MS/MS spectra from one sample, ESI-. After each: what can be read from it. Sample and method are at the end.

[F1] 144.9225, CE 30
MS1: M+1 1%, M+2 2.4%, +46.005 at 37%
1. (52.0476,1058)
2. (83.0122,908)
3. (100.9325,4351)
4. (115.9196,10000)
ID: Reads as inorganic or metal-containing ion. A better scan would help confirm this. (p = 0.74). Elutes at 1.1 min.

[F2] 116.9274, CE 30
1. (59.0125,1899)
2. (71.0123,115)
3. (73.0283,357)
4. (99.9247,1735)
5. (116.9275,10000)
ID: Unassigned. Elutes at 1.1 min.

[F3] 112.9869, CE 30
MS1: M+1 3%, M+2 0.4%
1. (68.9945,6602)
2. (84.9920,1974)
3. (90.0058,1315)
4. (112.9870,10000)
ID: C4HO4-; most likely C4H2O4 as [M-H]-. No structure assigned. Elutes at 1.1 min.

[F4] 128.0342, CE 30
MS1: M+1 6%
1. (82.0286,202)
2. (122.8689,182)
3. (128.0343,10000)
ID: Best ion formula, uncertain: C5H6NO3-. A better scan would help confirm this. (p = 0.71). Elutes at 1.2 min.
Assigned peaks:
128.0343 = C5H6NO3- (precursor)
82.0286 = C4H4NO- loss of CH2O2

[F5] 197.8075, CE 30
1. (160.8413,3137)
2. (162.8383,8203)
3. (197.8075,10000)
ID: Reads as inorganic or metal-containing ion. A better scan would help confirm this. (p = 0.78). Elutes at 1.2 min.

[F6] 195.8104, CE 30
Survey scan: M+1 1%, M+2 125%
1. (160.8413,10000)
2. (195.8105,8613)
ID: Reads as inorganic or metal-containing ion. (p = 0.80). Elutes at 1.2 min.

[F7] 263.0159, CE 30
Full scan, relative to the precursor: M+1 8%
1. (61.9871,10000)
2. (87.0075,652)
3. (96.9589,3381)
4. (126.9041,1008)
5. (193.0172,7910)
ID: Reads as inorganic or metal-containing ion. A better scan would help confirm this. (p = 0.78). Elutes at 1.2 min.

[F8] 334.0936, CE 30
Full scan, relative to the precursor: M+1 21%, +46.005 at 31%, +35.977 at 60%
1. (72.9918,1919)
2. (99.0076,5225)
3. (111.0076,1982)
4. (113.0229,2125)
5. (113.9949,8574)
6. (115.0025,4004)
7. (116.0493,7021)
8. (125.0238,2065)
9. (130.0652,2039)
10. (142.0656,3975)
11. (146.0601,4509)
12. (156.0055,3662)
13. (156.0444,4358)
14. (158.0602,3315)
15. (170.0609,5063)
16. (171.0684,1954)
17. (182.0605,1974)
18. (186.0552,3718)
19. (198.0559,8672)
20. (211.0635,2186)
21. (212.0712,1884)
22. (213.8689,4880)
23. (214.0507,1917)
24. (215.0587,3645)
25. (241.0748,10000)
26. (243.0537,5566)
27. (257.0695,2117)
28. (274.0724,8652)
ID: Best ion formula, uncertain: C16H16NO7-. (p = 0.74). Elutes at 1.2 min.
Assigned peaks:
214.0507 = C12H8NO3-
212.0712 = C13H10NO2-
186.0552 = C11H8NO2-
182.0605 = C12H8NO-
170.0609 = C11H8NO-
158.0602 = C10H8NO-
156.0444 = C10H6NO-
146.0601 = C9H8NO-
142.0656 = C10H8N-
130.0652 = C9H8N-
125.0238 = C6H5O3-
116.0493 = C8H6N-
115.0025 = C4H3O4-
113.0229 = C5H5O3-
111.0076 = C5H3O3-
99.0076 = C4H3O3-
72.9918 = C2HO3-

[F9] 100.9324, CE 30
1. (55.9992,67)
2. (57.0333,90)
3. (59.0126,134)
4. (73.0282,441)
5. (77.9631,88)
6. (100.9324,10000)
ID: Not annotated. Elutes at 1.2 min.

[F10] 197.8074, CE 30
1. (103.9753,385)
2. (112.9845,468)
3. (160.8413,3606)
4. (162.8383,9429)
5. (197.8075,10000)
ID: Reads as inorganic or metal-containing ion. A better scan would help confirm this. (p = 0.78). Elutes at 1.3 min.

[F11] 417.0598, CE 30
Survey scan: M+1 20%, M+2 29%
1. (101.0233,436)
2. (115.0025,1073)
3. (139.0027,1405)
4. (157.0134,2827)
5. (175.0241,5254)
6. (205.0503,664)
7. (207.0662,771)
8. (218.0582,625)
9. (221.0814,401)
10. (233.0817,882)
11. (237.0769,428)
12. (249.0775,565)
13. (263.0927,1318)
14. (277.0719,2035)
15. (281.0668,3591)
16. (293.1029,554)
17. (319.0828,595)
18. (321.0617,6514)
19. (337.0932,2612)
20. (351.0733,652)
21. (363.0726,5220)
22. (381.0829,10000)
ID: Composition C17H18ClO10-; not identified further. Another ion of the same compound would help confirm this. Elutes at 1.3 min.

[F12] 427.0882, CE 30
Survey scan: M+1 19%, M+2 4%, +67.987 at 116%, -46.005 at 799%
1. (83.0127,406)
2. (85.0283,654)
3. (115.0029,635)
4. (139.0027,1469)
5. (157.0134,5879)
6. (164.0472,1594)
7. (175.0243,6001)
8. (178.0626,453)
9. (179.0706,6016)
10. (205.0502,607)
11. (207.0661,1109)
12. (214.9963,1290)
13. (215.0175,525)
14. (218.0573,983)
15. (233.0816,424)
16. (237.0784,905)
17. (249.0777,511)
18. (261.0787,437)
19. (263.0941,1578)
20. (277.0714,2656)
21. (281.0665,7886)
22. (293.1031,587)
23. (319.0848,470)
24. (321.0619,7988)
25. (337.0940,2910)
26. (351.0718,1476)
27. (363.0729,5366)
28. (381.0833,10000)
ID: Composition C18H19O12-; not identified further. Another ion of the same compound would help confirm this. Elutes at 1.3 min.

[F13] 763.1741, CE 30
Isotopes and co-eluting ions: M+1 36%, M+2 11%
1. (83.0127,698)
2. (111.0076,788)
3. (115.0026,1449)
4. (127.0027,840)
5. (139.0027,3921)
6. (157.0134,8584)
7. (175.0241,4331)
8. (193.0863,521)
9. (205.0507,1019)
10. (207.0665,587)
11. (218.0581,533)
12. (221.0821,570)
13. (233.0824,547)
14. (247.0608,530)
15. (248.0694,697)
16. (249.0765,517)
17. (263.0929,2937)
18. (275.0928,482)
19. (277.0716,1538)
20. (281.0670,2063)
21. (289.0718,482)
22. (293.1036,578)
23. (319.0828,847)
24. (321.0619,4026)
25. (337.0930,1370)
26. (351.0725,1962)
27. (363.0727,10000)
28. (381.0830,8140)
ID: Best ion formula, uncertain: C34H35O20-. (p = 0.75). Elutes at 1.3 min.
Assigned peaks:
381.0830 = C10H21O15-
363.0727 = C10H19O14-
351.0725 = C9H19O14-
337.0930 = C9H21O13-
321.0619 = C8H17O13-
319.0828 = C9H19O12-
249.0765 = C13H13O5-
247.0608 = C13H11O5-
193.0863 = C11H13O3-
175.0241 = C6H7O6-
157.0134 = C6H5O5-
127.0027 = C5H3O4-
115.0026 = C4H3O4-
111.0076 = C5H3O3-
83.0127 = C4H3O2-

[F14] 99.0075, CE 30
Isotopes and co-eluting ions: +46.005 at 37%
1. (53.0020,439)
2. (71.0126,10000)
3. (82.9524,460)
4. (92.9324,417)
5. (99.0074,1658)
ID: Losses from the precursor: CO to 71.0126. Fragments with one fitting formula: 71.0126 C3H3O2-. Elutes at 1.3 min.

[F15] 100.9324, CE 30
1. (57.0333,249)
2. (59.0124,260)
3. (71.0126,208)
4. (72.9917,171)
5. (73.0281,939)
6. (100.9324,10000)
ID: Not annotated. Elutes at 1.3 min.

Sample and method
Organism: Arabidopsis thaliana
Instrument: Thermo Q Exactive HF hybrid Orbitrap
Method: HILIC amide, negative mode
Material: plant tissue
Project: Arabidopsis Nit1 knockout metabolomics
Accession: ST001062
